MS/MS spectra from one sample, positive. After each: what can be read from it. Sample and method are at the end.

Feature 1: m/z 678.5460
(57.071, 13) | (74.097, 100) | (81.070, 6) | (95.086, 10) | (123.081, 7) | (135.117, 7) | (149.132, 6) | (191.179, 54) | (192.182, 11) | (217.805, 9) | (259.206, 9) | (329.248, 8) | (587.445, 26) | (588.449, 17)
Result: Fragments with one fitting formula: 123.081 C8H11O+, 95.086 C7H11+, 81.070 C6H9+. No confident formula. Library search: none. Observed at 12.0 min.

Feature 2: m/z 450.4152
(57.071, 10) [C4H9+] | (71.086, 2) | (74.097, 100) | (75.101, 3) | (85.102, 3) | (89.060, 36) | (133.086, 18) | (177.112, 2) | (216.846, 17) | (239.149, 8) | (303.322, 4) | (432.362, 3) | (448.881, 2) | (450.414, 12) [C25H56NO5+ (precursor)]
Result: Ion formula probably C25H56NO5+. Observed at 12.0 min.

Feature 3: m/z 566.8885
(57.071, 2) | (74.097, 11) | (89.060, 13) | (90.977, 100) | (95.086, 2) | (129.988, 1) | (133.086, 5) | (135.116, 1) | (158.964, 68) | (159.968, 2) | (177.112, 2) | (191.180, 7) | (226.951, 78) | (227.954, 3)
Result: Likely inorganic or metal-containing ion. Observed at 12.1 min.

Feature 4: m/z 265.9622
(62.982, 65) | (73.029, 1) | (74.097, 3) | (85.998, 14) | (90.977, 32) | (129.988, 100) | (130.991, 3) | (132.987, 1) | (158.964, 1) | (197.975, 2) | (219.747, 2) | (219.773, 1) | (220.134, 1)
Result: Likely inorganic or metal-containing ion. Observed at 12.1 min.

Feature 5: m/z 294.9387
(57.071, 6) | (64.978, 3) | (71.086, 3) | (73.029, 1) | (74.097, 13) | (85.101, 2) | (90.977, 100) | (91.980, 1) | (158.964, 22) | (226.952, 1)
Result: Likely inorganic or metal-containing ion. Observed at 12.1 min.

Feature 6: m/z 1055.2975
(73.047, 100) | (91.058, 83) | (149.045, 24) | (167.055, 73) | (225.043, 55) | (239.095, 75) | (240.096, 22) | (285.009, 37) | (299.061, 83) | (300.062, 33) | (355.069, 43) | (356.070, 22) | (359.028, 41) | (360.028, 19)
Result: Likely siloxane background ion. Observed at 12.1 min.

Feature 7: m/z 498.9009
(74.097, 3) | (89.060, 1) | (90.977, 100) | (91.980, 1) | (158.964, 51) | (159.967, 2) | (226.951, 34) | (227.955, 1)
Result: Likely salt cluster ion: C7H3O10F6Na6+. Observed at 12.1 min.

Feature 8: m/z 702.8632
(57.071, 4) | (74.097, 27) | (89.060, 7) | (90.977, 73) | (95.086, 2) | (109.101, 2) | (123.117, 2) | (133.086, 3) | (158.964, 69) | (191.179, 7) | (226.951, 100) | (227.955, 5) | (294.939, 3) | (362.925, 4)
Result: Fragments with one fitting formula: 89.060 C4H9O2+, 74.097 C4H12N+. No confident formula. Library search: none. Observed at 12.1 min.

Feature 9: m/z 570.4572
(57.071, 5) [C4H9+] | (74.097, 15) | (81.070, 4) [C6H9+] | (87.044, 5) [C4H7O2+] | (89.060, 100) [C4H9O2+] | (90.063, 4) | (95.086, 5) [C7H11+] | (121.102, 3) | (123.117, 3) | (133.086, 46) | (135.117, 4) | (177.113, 11) [C8H17O4+] | (191.179, 12) [C14H23+] | (219.922, 6)
Result: Ion formula probably C29H64NO9+. Class: Organooxygen compounds. Observed at 12.1 min.
Ranked candidates for C29H60O9 [M+NH4]+: CCCCCCCCCCCCCOCCOCCOCCOCCOCCOCCOCCOCCO, p=0.19; other, p=0.81

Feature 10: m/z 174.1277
(57.034, 2) | (57.070, 1) [C4H9+ (C8H7N lost)] | (73.029, 4) | (102.092, 2) | (104.070, 2) | (118.065, 7) [C8H8N+ (C4H8 lost)] | (132.081, 25) [C9H10N+ (C3H6 lost)] | (133.084, 2) | (144.080, 3) [C10H10N+ (C2H6 lost)] | (145.089, 7) [C10H11N+•] | (148.097, 3) | (158.096, 3) [C11H12N+ (CH4 lost)] | (159.104, 7) [C11H13N+•] | (174.128, 100) [C12H16N+ (precursor)]
Result: [M+H]+ of C12H15N, probably 2,2,4-Trimethyl-1,2-dihydroquinoline, CC1=CC(C)(C)Nc2ccccc21. Class: Quinolines and derivatives. Observed at 12.1 min.
Ranked candidates for C12H15N [M+H]+: 2,2,4-Trimethyl-1,2-dihydroquinoline, CC1=CC(C)(C)Nc2ccccc21, p=0.84; other, p=0.16

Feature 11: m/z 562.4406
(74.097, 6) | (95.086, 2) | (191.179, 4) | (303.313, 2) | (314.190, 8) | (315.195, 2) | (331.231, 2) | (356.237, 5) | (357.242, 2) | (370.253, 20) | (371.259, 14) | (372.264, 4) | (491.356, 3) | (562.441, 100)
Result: Fragments with one fitting formula: 95.086 C7H11+, 74.097 C4H12N+. No confident formula. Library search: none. Observed at 12.1 min.

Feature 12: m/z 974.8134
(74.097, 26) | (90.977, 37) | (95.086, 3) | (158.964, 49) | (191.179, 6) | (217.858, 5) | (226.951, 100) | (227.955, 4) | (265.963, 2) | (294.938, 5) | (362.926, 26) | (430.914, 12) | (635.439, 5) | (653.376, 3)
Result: Likely salt cluster ion: C14H10O24F6Na13+. Observed at 12.1 min.

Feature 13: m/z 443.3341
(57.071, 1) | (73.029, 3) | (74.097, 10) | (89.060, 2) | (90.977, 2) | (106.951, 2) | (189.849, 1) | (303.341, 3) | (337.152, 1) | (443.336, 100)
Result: Ion formula C23H48NaO6+; adduct and structure open. Another ion of the same compound would help confirm this. Observed at 12.1 min.

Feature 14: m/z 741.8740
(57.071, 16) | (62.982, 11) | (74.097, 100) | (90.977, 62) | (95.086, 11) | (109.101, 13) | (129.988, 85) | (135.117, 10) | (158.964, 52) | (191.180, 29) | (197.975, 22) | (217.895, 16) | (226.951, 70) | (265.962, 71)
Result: Fragments with one fitting formula: 109.101 C8H13+, 95.086 C7H11+, 74.097 C4H12N+. No confident formula. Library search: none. Observed at 12.1 min.

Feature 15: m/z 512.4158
(57.070, 8) [C4H9+] | (74.097, 16) | (87.044, 4) [C4H7O2+] | (89.060, 100) [C4H9O2+] | (90.063, 7) | (90.977, 12) | (106.950, 3) | (107.967, 4) | (133.086, 53) | (134.089, 5) | (158.964, 4) | (177.112, 10) [C8H17O4+] | (283.264, 5) | (327.200, 6)
Result: [M+NH4]+ of C26H54O8; a weak lead is Dodecylheptaglycol, CCCCCCCCCCCCOCCOCCOCCOCCOCCOCCOCCO or something close to it. Class: Organooxygen compounds. Observed at 12.1 min.
Ranked candidates for C26H54O8 [M+NH4]+: Dodecylheptaglycol, CCCCCCCCCCCCOCCOCCOCCOCCOCCOCCOCCO, p=0.59; other, p=0.41

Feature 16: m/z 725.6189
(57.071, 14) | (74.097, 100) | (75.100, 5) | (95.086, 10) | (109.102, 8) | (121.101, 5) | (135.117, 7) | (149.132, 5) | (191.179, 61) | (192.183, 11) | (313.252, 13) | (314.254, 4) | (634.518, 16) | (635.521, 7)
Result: Fragments with one fitting formula: 109.102 C8H13+, 95.086 C7H11+. No confident formula. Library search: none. Observed at 12.1 min.

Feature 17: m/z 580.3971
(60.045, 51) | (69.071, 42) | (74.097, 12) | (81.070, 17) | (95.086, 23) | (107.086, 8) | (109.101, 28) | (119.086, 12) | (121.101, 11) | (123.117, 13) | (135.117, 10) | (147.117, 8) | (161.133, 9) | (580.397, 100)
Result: Fragments with one fitting formula: 161.133 C12H17+, 147.117 C11H15+, 123.117 C9H15+, 119.086 C9H11+, 109.101 C8H13+, 107.086 C8H11+, 95.086 C7H11+, 81.070 C6H9+. No confident formula. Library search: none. Observed at 12.1 min.

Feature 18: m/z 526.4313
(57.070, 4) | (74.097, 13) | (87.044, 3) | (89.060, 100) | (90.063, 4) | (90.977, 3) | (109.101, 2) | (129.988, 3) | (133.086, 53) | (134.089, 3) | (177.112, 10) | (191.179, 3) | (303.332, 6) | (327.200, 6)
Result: Ion formula probably C27H60NO8+. Class: Organooxygen compounds. Observed at 12.1 min.
Ranked candidates for C27H56O8 [M+NH4]+: CCCCCCCCCCCCCOCCOCCOCCOCCOCCOCCOCCO, p=0.24; CC(C)CCCCCCCCCCOCCOCCOCCOCCOCCOCCOCCO, p=0.03; CCCCCCCCCCCC(C)OCCOCCOCCOCCOCCOCCOCCO (in silico), p=0.03; other, p=0.70

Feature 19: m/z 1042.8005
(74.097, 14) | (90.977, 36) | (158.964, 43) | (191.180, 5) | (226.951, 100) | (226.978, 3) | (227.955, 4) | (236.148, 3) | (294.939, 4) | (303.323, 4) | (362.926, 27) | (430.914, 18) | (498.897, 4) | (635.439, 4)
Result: Likely salt cluster ion: C15H11O26F6Na14+. Observed at 12.1 min.

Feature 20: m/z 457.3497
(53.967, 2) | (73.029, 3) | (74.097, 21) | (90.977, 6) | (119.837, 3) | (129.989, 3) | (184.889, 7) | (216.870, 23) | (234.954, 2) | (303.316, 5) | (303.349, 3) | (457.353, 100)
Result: Ion formula probably C24H50NaO6+. Another ion of the same compound would help confirm this. Observed at 12.1 min.

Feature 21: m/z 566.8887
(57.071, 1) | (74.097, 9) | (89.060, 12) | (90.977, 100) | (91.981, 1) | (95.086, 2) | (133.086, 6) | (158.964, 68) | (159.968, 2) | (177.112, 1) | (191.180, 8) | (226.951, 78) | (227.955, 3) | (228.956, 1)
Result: Likely inorganic or metal-containing ion. Observed at 12.1 min.

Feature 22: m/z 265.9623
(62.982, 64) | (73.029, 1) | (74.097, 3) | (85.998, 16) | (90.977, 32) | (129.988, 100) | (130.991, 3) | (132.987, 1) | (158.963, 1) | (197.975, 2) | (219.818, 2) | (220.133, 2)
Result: Likely inorganic or metal-containing ion. Observed at 12.2 min.

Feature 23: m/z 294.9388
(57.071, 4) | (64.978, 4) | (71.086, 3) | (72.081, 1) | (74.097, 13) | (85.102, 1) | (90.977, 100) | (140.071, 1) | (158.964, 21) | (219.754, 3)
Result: Likely inorganic or metal-containing ion. Observed at 12.2 min.

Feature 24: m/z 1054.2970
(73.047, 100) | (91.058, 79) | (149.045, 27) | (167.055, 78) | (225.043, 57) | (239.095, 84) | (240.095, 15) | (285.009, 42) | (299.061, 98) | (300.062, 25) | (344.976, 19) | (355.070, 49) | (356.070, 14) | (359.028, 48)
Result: Likely siloxane background ion. Observed at 12.2 min.

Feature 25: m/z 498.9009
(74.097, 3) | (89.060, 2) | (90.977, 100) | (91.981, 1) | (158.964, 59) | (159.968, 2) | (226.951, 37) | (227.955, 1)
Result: Likely salt cluster ion: C7H3O10F6Na6+. Observed at 12.2 min.

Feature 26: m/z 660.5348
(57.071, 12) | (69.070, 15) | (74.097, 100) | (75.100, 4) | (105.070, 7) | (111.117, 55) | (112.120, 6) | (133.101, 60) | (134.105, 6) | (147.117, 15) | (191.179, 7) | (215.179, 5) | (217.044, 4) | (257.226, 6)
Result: Fragments with one fitting formula: 147.117 C11H15+, 111.117 C8H15+, 105.070 C8H9+. No confident formula. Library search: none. Observed at 12.2 min.

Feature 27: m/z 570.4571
(57.071, 4) [C4H9+] | (74.097, 14) | (81.070, 5) [C6H9+] | (87.044, 3) | (89.060, 100) [C4H9O2+] | (90.063, 5) | (95.086, 6) [C7H11+] | (109.102, 4) [C8H13+] | (121.101, 4) | (133.086, 54) | (134.090, 4) | (177.112, 10) [C8H17O4+] | (191.179, 11) [C14H23+] | (217.801, 11)
Result: Ion formula probably C29H64NO9+. Observed at 12.2 min.
Ranked candidates for C29H60O9 [M+NH4]+: CCCCCCCCCCCCCOCCOCCOCCOCCOCCOCCOCCOCCO, p=0.19; other, p=0.81

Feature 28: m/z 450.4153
(57.071, 10) [C4H9+] | (74.097, 100) | (75.100, 4) | (80.870, 2) | (89.060, 35) | (100.918, 2) | (133.086, 16) | (159.061, 2) | (164.906, 2) | (195.123, 3) | (239.148, 7) | (437.725, 2) | (450.416, 10) [C25H56NO5+ (precursor)]
Result: Ion formula probably C25H56NO5+. Observed at 12.2 min.

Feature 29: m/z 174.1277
(73.029, 6) | (102.091, 3) | (104.071, 2) | (118.065, 8) [C8H8N+ (C4H8 lost)] | (131.073, 3) [C9H9N+•] | (132.081, 25) [C9H10N+ (C3H6 lost)] | (133.084, 2) | (144.081, 3) [C10H10N+ (C2H6 lost)] | (145.089, 5) [C10H11N+•] | (146.096, 2) [C10H12N+ (C2H4 lost)] | (148.096, 4) | (158.097, 3) [C11H12N+ (CH4 lost)] | (159.104, 8) [C11H13N+•] | (174.128, 100) [C12H16N+ (precursor)]
Result: [M+H]+ of C12H15N, probably 2,2,4-Trimethyl-1,2-dihydroquinoline, CC1=CC(C)(C)Nc2ccccc21. Class: Quinolines and derivatives. Observed at 12.2 min.
Ranked candidates for C12H15N [M+H]+: 2,2,4-Trimethyl-1,2-dihydroquinoline, CC1=CC(C)(C)Nc2ccccc21, p=0.74; other, p=0.26

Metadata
Source given for the study: environmental samples
MS platform: Q Exactive HF
Preparation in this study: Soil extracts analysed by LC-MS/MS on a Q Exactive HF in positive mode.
Material: forest soil
Setting: forest
Method: positive mode LC-MS/MS, Q Exactive HF
Project: Tuebingen Forest Soil Meta-Metabolome
